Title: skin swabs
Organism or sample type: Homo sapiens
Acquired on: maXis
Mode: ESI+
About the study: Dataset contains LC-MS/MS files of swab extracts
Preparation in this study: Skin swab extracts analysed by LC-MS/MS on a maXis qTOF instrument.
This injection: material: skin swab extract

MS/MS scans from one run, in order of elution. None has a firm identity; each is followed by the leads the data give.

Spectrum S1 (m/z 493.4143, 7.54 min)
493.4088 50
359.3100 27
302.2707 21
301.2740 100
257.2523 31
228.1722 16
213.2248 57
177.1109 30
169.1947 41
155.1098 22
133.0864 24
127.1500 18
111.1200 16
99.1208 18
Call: Best ion formula, uncertain: C27H57O7+. This scan alone may not settle the call. Some main peaks are unassigned, so the spectrum may be mixed.

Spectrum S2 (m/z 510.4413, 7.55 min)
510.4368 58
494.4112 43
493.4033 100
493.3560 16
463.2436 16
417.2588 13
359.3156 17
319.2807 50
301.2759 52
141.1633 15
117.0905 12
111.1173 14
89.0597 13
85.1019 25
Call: Best ion formula, uncertain: C27H60NO7+. This scan alone may not settle the call.

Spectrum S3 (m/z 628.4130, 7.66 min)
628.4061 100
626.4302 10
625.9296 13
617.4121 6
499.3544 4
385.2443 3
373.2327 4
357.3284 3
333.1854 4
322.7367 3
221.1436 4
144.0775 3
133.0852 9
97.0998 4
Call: Low-mass fragments fit 97.0998 C7H13+.

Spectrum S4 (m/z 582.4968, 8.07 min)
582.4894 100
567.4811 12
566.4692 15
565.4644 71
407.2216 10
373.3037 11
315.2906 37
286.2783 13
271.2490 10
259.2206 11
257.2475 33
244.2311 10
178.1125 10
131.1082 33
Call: Low-mass fragments fit 131.1082 C7H15O2+.

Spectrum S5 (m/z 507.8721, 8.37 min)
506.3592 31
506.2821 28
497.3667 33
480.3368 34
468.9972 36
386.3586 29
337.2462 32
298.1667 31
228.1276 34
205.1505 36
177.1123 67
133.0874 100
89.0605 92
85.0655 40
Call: Low-mass fragments fit 89.0605 C4H9O2+.

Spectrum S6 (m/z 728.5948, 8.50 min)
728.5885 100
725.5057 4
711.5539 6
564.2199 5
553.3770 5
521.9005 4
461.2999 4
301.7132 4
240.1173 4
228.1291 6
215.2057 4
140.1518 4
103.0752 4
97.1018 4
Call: Best ion formula, uncertain: C38H82NO11+. This scan alone may not settle the call.

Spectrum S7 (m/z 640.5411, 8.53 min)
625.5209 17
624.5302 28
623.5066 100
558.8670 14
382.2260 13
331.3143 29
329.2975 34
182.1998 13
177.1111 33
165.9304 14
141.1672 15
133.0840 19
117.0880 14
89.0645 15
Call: Best ion formula, uncertain: C34H74NO9+. This scan alone may not settle the call.

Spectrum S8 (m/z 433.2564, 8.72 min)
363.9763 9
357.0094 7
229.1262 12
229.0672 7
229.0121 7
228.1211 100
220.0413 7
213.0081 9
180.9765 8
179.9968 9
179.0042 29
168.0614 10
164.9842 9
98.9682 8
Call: [2M+Na]+ of C9H19NO4; best candidate, uncertain: Dexpanthenol, CC(C)(CO)C(O)C(=O)NCCCO. Another ion of the same compound would help confirm this.
Peak formulas, by exact mass: m/z 98.9682 CNaO4+; m/z 168.0614 C6H11NNaO3+

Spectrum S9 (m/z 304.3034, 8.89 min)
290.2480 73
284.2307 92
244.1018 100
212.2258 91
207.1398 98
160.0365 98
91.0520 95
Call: Best ion formula, uncertain: C21H38N+. This scan alone may not settle the call. Some main peaks are unassigned, so the spectrum may be mixed.

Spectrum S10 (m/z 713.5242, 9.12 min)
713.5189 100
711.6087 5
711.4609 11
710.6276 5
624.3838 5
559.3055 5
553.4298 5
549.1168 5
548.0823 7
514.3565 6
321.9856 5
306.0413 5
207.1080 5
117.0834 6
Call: Best ion formula, uncertain: C38H74NaO10+. Another ion of the same compound would help confirm this.

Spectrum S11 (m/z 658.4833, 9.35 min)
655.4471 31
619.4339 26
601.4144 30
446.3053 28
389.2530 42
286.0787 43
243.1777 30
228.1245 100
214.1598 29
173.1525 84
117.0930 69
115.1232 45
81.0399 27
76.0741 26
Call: Low-mass fragments fit 115.1232 C6H15N2+, 76.0741 C3H10NO+.

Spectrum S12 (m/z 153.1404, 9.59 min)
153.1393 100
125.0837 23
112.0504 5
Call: Best ion formula, uncertain: C9H17N2+. This scan alone may not settle the call.

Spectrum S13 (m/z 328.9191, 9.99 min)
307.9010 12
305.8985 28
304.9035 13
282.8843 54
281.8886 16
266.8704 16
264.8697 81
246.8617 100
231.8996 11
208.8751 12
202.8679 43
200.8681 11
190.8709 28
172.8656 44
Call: Likely inorganic or metal-containing ion. This scan alone may not settle the call.
